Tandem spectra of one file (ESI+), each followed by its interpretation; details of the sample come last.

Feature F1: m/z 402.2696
(103.0754 999) [C5H11O2+]
(89.0597 937) [C4H9O2+]
(59.0496 759) [C3H7O+]
(133.0860 511) [C6H13O3+]
(147.1018 397) [C7H15O3+]
(177.1125 186) [C8H17O4+]
(385.2427 167) [C17H37O9+]
(70.0654 100)
(129.0179 39)
(297.1891 34)
(87.0441 32)
(250.2836 31)
(104.0793 31)
(60.0531 29)
(208.0525 27)
(157.0130 26)
(193.8942 24)
(78.9914 23)
-> [M+NH4]+ of C17H36O9; best candidate, uncertain: COCCOCCOCCOCCOCCOCCOCCOCCO. Likely class: Organooxygen compounds. (p = 0.70). It comes off at 2.8 min.
Chance of each structure for C17H36O9 [M+NH4]+: COCCOCCOCCOCCOCCOCCOCCOCCO 0.70 | not listed 0.30

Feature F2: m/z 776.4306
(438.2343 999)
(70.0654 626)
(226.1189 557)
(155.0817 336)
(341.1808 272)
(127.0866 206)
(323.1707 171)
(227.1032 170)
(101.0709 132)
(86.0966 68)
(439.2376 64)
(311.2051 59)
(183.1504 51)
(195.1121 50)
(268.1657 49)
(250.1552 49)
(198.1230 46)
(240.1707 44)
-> By mass alone: 155.0817 C7H11N2O2+, 127.0866 C6H11N2O+, 101.0709 C4H9N2O+, 86.0966 C5H12N+, 70.0654 C4H8N+. Possible markers: 70.0654 (proline immonium). It comes off at 2.7 min.

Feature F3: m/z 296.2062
(87.0441 999) [C4H7O2+]
(70.0654 629)
(250.9391 256)
(101.0598 253) [C5H9O2+]
(251.1499 136) [C11H23O6+]
(129.1021 135)
(232.9282 115)
(84.0808 104)
(86.0962 96)
(110.0710 93)
(89.0599 92) [C4H9O2+]
(120.0810 91)
(127.0869 89)
(133.8918 64)
(84.9602 64)
(168.9433 61)
(274.0005 60)
(69.0623 59)
-> Tentative composition C13H30NO6+. This scan alone may not settle the call. (p = 0.89). It comes off at 2.5 min.

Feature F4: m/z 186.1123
(126.0913 999) [C7H12NO+]
(168.1019 676) [C9H14NO2+]
(186.1124 325) [C9H16NO3+ precursor]
(84.9598 210)
(163.9402 198)
(123.9454 160)
(181.9508 132)
(55.9349 128)
(128.9506 115)
(146.9611 105)
(105.9348 102)
(108.0807 85) [C7H10N+]
(90.9477 83)
(102.9703 68)
(135.9453 63)
(88.0758 57) [C4H10NO+]
(71.0494 57) [C4H7O+]
(126.0550 53) [C6H8NO2+]
-> Ion C9H16NO3+, likely [M+H]+ of C9H15NO3; structure open. (p = 0.90). It comes off at 1.9 min.
Chance of each structure for C9H15NO3 [M+H]+: Ecgonine, CN1C2CCC1C(C(=O)O)C(O)C2 0.26 | (6-hydroxy-8-azabicyclo[3.2.1]octan-2-yl) acetate, CC(=O)OC1CCC2NC1CC2O 0.13 | CC(=O)OC1CC2CC(O)C(C1)N2 (in silico) 0.03 | not listed 0.58

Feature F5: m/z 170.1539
(170.1539 999) [C10H20NO+ precursor]
(57.0703 367) [C4H9+]
(126.0915 330) [C7H12NO+]
(88.9525 250)
(89.0709 246)
(72.0445 180) [C3H6NO+]
(58.0292 174) [C2H4NO+]
(71.0858 122) [C5H11+]
(146.9815 97)
(55.0547 91) [C4H7+]
(128.1069 50) [C7H14NO+]
(111.0441 47)
(148.0186 47)
(83.0857 45) [C6H11+]
(84.0808 36) [C5H10N+]
(111.1167 36) [C8H15+]
(106.9633 34)
(56.9652 33)
-> Ion C10H20NO+, likely [M+H]+ of C10H19NO; structure open. (p = 0.83). It comes off at 2.6 min.

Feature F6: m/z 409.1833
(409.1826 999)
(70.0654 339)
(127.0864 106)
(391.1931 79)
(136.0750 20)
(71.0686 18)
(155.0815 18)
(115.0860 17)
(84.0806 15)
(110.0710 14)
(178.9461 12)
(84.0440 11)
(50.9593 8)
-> By mass alone: 155.0815 C7H11N2O2+, 127.0864 C6H11N2O+, 115.0860 C5H11N2O+, 70.0654 C4H8N+. Possible markers: 70.0654 (proline immonium). Ranked ion formulas (unconfirmed): C17H25N6O6+, score 0.10. It comes off at 2.3 min.

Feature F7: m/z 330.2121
(87.0441 999) [C4H7O2+]
(175.0970 244) [C8H15O4+]
(70.0655 219) [C4H8N+]
(86.0964 42) [C5H12N+]
(84.0445 40)
(60.0205 36)
(139.8197 34)
(79.0192 33)
(96.0165 29)
(146.0609 29)
-> Tentative composition C13H32NO8+. Another ion of the same compound would help confirm this. (p = 0.59). It comes off at 2.0 min.

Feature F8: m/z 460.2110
(135.1168 999) [C10H15+]
(162.0220 633) [C5H8NO3S+]
(107.0855 328) [C8H11+]
(179.0485 292)
(93.0699 241) [C7H9+]
(153.1274 173) [C10H17O+]
(116.0165 163) [C4H6NOS+]
(144.0114 156) [C5H6NO2S+]
(76.0217 135) [C2H6NS+]
(228.1418 109) [C12H22NOS+]
(95.0854 87) [C7H11+]
(313.1573 82) [C15H25N2O3S+]
(84.0444 81) [C4H6NO+]
(130.0498 57) [C5H8NO3+]
(151.1120 55) [C10H15O+]
(109.1010 52) [C8H13+]
(136.1202 49)
(211.1154 46) [C12H19OS+]
-> Ion C20H34N3O7S+, likely [M+H]+ of C20H33N3O7S; structure open. Likely class: Carboxylic acids and derivatives. (p = 0.75). It comes off at 2.6 min.

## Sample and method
Source: Homo sapiens
Mass spectrometer: Q Exactive
Extract: 80% methanol
Material: saliva
Time: 12:00 h
Project: SEED - Saliva Dataset
Keywords: saliva, human, SEED
